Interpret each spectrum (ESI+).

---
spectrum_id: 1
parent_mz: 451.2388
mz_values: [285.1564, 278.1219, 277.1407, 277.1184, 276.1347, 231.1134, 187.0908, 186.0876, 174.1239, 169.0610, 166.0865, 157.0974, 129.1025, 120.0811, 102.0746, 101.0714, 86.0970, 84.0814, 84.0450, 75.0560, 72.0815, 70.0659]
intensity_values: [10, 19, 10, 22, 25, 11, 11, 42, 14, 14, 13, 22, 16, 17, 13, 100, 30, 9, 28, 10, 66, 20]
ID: Likely formula C21H31N5O6 ([M+H]+, ion C21H32N5O6+). The selected precursor is its M+1 isotope peak. Estimated probability 0.84. Retention 8.6 min.

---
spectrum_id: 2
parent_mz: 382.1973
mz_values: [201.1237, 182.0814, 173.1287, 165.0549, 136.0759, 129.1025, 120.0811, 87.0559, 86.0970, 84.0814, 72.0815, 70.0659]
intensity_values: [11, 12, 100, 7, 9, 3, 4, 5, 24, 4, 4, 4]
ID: Fragments: 201.1237 C9H17N2O3+, 182.0814 C9H12NO3+, 173.1287 C8H17N2O2+, 86.0970 C5H12N+. Likely formula C18H27N3O6 ([M+H]+, ion C18H28N3O6+). Class: Polypeptides. Estimated probability 1.00. Retention 8.7 min.
Ranked candidates for C18H27N3O6 [M+H]+: Ser-Leu-Tyr, CC(C)CC(NC(=O)C(N)CO)C(=O)NC(Cc1ccc(O)cc1)C(=O)O, p=0.30; Ser-Ile-Tyr, CCC(C)C(NC(=O)C(N)CO)C(=O)NC(Cc1ccc(O)cc1)C(=O)O, p=0.12; something else, p=0.58

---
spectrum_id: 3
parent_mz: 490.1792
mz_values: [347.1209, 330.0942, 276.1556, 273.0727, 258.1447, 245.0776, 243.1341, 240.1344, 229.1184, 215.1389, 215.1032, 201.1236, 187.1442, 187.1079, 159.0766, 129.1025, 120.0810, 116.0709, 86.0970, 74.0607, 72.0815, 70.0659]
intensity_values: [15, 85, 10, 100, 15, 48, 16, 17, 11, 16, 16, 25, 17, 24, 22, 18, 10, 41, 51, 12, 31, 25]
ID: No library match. Formula: undetermined. Small ions: 159.0766 C6H11N2O3+, 120.0810 C8H10N+, 116.0709 C5H10NO2+, 86.0970 C5H12N+, 74.0607 C3H8NO+, 72.0815 C4H10N+, 70.0659 C4H8N+. Possible markers: 86.0970 (leucine or isoleucine immonium), 70.0659 (proline immonium). Retention 8.6 min.

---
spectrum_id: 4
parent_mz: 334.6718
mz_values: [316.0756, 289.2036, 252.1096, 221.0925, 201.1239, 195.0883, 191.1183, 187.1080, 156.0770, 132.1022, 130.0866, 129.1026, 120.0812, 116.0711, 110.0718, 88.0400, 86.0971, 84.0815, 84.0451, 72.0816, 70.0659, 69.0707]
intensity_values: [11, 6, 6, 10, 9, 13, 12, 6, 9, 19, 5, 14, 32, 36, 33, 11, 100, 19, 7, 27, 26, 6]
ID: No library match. Formula: undetermined. Small ions: 120.0812 C8H10N+, 116.0711 C5H10NO2+, 110.0718 C5H8N3+, 88.0400 C3H6NO2+, 86.0971 C5H12N+, 84.0815 C5H10N+, 72.0816 C4H10N+, 70.0659 C4H8N+. Possible markers: 120.0812 (phenylalanine immonium), 110.0718 (histidine immonium), 86.0971 (leucine or isoleucine immonium). Retention 8.6 min.

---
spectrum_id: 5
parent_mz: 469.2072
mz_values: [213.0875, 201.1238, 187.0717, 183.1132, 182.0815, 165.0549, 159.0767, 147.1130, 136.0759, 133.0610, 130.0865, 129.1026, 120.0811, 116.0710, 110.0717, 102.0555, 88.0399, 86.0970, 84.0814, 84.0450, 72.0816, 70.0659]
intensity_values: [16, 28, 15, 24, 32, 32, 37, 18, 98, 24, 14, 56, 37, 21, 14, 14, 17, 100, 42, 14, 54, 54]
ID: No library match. Formula: undetermined. Small ions: 159.0767 C6H11N2O3+, 147.1130 C6H15N2O2+, 120.0811 C8H10N+, 116.0710 C5H10NO2+, 86.0970 C5H12N+, 84.0814 C5H10N+, 72.0816 C4H10N+, 70.0659 C4H8N+. Possible markers: 120.0811 (phenylalanine immonium), 86.0970 (leucine or isoleucine immonium), 84.0814 (lysine or pipecolate immonium). Retention 8.6 min.

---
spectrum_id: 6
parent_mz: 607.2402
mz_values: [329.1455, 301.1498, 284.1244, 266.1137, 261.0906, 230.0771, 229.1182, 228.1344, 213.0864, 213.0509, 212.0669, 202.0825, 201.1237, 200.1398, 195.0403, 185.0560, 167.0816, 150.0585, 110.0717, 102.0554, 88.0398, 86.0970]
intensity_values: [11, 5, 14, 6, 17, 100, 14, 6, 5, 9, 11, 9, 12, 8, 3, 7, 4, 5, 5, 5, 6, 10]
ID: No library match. Formula: undetermined. Small ions: 88.0398 C3H6NO2+, 86.0970 C5H12N+. Retention 8.6 min.

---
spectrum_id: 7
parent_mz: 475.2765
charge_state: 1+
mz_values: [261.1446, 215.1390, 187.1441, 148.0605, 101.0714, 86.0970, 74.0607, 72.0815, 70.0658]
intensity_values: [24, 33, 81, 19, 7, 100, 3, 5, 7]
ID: Main product ions: 261.1446 C11H21N2O5+, 215.1390 C10H19N2O3+, 187.1441 C9H19N2O2+, 148.0605 C5H10NO4+, 101.0714 C4H9N2O+, 86.0970 C5H12N+. Best ion formula, uncertain: C21H39N4O8+. Estimated probability 0.90. Retention 8.6 min.

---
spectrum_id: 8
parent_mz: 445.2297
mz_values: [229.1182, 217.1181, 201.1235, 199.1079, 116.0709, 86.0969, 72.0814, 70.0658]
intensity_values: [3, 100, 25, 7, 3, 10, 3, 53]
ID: Assigned ions: 201.1235 C9H17N2O3+, 199.1079 C9H15N2O3+, 86.0969 C5H12N+, 70.0658 C4H8N+. Likely formula C19H32N4O8 ([M+H]+, ion C19H33N4O8+). Retention 8.5 min.

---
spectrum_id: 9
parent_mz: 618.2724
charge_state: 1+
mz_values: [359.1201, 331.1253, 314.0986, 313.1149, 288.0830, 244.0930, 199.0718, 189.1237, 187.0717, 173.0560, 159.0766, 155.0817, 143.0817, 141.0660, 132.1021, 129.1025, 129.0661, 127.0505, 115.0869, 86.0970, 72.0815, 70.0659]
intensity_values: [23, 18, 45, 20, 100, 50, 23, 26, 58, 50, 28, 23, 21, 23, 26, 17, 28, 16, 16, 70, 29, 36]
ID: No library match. Formula: undetermined. Small ions: 173.0560 C6H9N2O4+, 159.0766 C6H11N2O3+, 143.0817 C6H11N2O2+, 141.0660 C6H9N2O2+, 129.0661 C5H9N2O2+, 86.0970 C5H12N+, 72.0815 C4H10N+, 70.0659 C4H8N+. Possible markers: 86.0970 (leucine or isoleucine immonium), 70.0659 (proline immonium). Retention 8.6 min.

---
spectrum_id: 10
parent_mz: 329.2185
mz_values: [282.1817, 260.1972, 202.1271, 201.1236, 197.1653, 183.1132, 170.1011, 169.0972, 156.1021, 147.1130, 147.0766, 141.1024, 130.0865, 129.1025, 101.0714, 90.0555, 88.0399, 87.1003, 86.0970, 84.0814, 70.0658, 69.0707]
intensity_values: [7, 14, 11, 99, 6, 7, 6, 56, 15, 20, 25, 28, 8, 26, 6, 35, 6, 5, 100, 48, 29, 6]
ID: Assigned ions: 201.1236 C9H17N2O3+, 86.0970 C5H12N+. Best ion formula, uncertain: C15H29N4O4+. Estimated probability 0.59. Retention 8.6 min.

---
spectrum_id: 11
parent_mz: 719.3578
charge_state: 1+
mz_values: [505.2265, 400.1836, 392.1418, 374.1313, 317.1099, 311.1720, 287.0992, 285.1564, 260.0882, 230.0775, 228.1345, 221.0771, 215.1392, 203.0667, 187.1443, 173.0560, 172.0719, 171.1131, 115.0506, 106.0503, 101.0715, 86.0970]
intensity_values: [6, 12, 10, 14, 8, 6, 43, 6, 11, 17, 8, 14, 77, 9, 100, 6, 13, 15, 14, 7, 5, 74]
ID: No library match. Formula: undetermined. Small ions: 173.0560 C6H9N2O4+, 172.0719 C6H10N3O3+, 115.0506 C4H7N2O2+, 106.0503 C3H8NO3+, 101.0715 C4H9N2O+, 86.0970 C5H12N+. Possible markers: 86.0970 (leucine or isoleucine immonium). Retention 8.6 min.

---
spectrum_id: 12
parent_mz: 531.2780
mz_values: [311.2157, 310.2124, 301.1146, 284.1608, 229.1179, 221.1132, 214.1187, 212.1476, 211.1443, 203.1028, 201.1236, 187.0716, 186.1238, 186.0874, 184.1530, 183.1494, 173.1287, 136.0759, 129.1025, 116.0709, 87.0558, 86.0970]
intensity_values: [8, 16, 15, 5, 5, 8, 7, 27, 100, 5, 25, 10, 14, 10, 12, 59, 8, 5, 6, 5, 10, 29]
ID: Likely formula C22H38N6O9 ([M+H]+, ion C22H39N6O9+). A better scan would help confirm this. Estimated probability 0.73. Retention 8.7 min.

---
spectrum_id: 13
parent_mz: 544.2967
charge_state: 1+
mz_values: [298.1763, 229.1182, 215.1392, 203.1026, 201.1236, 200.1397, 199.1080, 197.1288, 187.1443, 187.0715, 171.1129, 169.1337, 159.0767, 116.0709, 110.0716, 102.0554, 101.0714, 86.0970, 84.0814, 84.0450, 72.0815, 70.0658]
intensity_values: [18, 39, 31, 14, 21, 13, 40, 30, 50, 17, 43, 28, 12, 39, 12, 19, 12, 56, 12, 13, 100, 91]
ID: Likely formula C24H41N5O9 ([M+H]+, ion C24H42N5O9+). A better scan would help confirm this. Estimated probability 0.82. Retention 8.6 min.

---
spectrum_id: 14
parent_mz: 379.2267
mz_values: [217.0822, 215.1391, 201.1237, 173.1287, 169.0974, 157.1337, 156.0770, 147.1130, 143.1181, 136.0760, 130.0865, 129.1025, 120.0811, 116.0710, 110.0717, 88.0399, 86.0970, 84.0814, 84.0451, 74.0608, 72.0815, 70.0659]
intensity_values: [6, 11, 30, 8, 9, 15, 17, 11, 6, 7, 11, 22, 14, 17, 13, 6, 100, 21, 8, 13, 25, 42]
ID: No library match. Formula candidates: C17H35N2O5S+ 0.17. Small ions: 156.0770 C6H10N3O2+, 120.0811 C8H10N+, 116.0710 C5H10NO2+, 110.0717 C5H8N3+, 86.0970 C5H12N+, 84.0814 C5H10N+, 72.0815 C4H10N+, 70.0659 C4H8N+. Possible markers: 86.0970 (leucine or isoleucine immonium), 84.0814 (lysine or pipecolate immonium), 70.0659 (proline immonium). Retention 8.6 min.

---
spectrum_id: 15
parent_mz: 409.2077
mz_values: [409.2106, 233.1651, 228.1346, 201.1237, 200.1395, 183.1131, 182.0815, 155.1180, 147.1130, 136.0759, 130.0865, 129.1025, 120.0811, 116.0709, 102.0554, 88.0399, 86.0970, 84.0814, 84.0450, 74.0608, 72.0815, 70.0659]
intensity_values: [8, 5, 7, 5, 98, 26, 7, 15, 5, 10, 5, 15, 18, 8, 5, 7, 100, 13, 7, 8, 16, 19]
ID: Fragments: 200.1395 C9H18N3O2+, 183.1131 C9H15N2O2+, 120.0811 C8H10N+, 86.0970 C5H12N+, 72.0815 C4H10N+, 70.0659 C4H8N+. [M+H]+ of C19H28N4O6; a weak lead is Asn-Ile-Tyr, CCC(C)C(NC(=O)C(N)CC(N)=O)C(=O)NC(Cc1ccc(O)cc1)C(=O)O or something close to it. Class: Polypeptides. Estimated probability 0.52. Retention 8.6 min.
Ranked candidates for C19H28N4O6 [M+H]+: Asn-Ile-Tyr, CCC(C)C(NC(=O)C(N)CC(N)=O)C(=O)NC(Cc1ccc(O)cc1)C(=O)O, p=0.15; Asn-Leu-Tyr, CC(C)CC(NC(=O)C(N)CC(N)=O)C(=O)NC(Cc1ccc(O)cc1)C(=O)O, p=0.04; Ile-Asn-Tyr, CCC(C)C(N)C(=O)NC(CC(N)=O)C(=O)NC(Cc1ccc(O)cc1)C(=O)O, p=0.04; something else, p=0.77

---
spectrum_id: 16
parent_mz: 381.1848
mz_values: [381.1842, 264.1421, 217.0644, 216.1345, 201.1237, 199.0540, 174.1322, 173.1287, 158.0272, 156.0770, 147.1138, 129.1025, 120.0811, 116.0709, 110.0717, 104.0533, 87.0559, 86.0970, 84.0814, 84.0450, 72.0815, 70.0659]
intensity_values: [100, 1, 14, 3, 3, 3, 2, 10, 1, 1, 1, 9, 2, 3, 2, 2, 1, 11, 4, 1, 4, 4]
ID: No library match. Formula candidates: C19H29N2O4S+ 0.51. If right, neutral C19H28N2O4S, [M+H]+. Assuming C19H29N2O4S+: assigned ions: 217.0644 C8H13N2O3S+, 173.1287 C8H17N2O2+, 129.1025 C6H13N2O+, 86.0970 C5H12N+, 84.0814 C5H10N+, 70.0659 C4H8N+. Retention 8.5 min.

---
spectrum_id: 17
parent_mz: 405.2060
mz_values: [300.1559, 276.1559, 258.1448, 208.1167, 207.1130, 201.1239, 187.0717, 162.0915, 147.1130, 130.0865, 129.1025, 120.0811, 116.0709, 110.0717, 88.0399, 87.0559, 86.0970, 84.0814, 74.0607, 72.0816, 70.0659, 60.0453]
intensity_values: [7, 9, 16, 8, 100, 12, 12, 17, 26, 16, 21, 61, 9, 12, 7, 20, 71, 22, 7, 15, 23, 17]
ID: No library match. Formula candidates: C18H33N2O6S+ 0.15. Small ions: 147.1130 C6H15N2O2+, 120.0811 C8H10N+, 87.0559 C3H7N2O+, 86.0970 C5H12N+, 84.0814 C5H10N+, 72.0816 C4H10N+, 70.0659 C4H8N+, 60.0453 C2H6NO+. Possible markers: 120.0811 (phenylalanine immonium), 86.0970 (leucine or isoleucine immonium), 84.0814 (lysine or pipecolate immonium). Retention 8.6 min.

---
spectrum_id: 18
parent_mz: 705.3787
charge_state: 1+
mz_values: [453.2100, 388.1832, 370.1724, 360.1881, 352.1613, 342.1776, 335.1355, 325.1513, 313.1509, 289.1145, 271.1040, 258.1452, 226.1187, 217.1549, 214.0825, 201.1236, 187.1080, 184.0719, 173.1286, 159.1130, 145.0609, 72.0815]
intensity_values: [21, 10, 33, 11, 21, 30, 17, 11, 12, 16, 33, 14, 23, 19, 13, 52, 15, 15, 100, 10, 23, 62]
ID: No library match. Formula: undetermined. Small ions: 145.0609 C5H9N2O3+, 72.0815 C4H10N+. Retention 8.5 min.

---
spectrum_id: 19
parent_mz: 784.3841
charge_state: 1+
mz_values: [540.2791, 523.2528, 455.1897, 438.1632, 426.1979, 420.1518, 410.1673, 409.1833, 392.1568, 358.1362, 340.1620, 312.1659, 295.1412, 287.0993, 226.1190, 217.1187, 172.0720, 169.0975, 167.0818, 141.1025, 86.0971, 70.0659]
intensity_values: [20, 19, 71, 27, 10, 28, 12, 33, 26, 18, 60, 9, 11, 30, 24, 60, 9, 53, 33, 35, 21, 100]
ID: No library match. Formula: undetermined. Small ions: 172.0720 C6H10N3O3+, 86.0971 C5H12N+, 70.0659 C4H8N+. Possible markers: 86.0971 (leucine or isoleucine immonium), 70.0659 (proline immonium). Retention 8.5 min.

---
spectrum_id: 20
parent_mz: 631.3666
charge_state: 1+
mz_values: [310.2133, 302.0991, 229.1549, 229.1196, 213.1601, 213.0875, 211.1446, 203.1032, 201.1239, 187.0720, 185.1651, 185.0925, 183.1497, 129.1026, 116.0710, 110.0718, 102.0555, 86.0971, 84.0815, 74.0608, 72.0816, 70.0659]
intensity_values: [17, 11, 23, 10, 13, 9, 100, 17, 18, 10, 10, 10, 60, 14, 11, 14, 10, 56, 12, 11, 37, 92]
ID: Best ion formula, uncertain: C28H51N6O10+. Another ion of the same compound would help confirm this. Estimated probability 0.60. Retention 8.7 min.

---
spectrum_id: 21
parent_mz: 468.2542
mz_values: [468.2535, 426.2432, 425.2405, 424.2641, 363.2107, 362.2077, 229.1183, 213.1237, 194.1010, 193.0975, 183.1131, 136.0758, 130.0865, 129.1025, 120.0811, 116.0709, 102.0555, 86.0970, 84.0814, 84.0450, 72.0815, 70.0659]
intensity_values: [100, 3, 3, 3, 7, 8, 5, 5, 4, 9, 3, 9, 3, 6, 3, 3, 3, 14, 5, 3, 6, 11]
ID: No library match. Formula candidates: C23H38N3O5S+ 0.26. Mass differences fit CO2 to 424.2641. Small ions: 120.0811 C8H10N+, 116.0709 C5H10NO2+, 102.0555 C4H8NO2+, 86.0970 C5H12N+, 84.0814 C5H10N+, 84.0450 C4H6NO+, 72.0815 C4H10N+, 70.0659 C4H8N+. Possible markers: 120.0811 (phenylalanine immonium), 86.0970 (leucine or isoleucine immonium), 84.0814 (lysine or pipecolate immonium). Retention 8.5 min.

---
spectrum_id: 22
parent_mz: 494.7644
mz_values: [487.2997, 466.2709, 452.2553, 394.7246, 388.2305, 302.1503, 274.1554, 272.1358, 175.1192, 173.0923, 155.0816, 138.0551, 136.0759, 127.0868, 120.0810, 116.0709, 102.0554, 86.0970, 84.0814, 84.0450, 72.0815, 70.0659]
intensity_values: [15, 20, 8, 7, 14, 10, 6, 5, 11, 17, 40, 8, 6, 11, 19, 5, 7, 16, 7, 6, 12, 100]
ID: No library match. Formula: undetermined. Small ions: 173.0923 C7H13N2O3+, 120.0810 C8H10N+, 102.0554 C4H8NO2+, 86.0970 C5H12N+, 84.0814 C5H10N+, 84.0450 C4H6NO+, 72.0815 C4H10N+, 70.0659 C4H8N+. Possible markers: 120.0810 (phenylalanine immonium), 86.0970 (leucine or isoleucine immonium), 70.0659 (proline immonium). Retention 8.7 min.

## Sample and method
Species: Mus musculus
Instrument: Q-Exactive
Preparation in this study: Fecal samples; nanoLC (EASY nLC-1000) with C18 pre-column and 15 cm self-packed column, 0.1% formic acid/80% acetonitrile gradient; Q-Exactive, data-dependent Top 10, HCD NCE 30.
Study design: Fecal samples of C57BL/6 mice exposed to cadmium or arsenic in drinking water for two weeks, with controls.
Medium: drinking water
Method: nanoLC Q-Exactive positive DDA
Strain: C57BL/6
Time: 2 weeks exposure
Material: feces
Data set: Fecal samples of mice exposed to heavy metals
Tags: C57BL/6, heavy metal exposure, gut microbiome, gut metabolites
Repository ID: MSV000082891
